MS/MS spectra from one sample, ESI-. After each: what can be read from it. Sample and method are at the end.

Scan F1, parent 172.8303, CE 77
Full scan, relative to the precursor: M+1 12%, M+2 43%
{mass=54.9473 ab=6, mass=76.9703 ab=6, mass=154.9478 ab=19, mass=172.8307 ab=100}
Likely inorganic or metal-containing ion. (p = 0.80). RT 419 s.

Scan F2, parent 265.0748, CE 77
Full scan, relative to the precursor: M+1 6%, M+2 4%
{mass=59.0138 ab=100 assignment=C2H3O2-, mass=121.0887 ab=40, mass=139.9648 ab=17, mass=213.8335 ab=17}
C10H17O6S-; most likely C10H18O6S as [M-H]-. No structure assigned. A better scan would help confirm this. (p = 0.80). RT 419 s.

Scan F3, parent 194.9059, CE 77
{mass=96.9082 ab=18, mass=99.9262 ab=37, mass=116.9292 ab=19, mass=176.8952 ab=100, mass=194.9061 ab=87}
Likely inorganic or metal-containing ion. (p = 0.65). RT 420 s.

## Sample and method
Acquired on: Thermo Orbitrap Exploris 240
Sample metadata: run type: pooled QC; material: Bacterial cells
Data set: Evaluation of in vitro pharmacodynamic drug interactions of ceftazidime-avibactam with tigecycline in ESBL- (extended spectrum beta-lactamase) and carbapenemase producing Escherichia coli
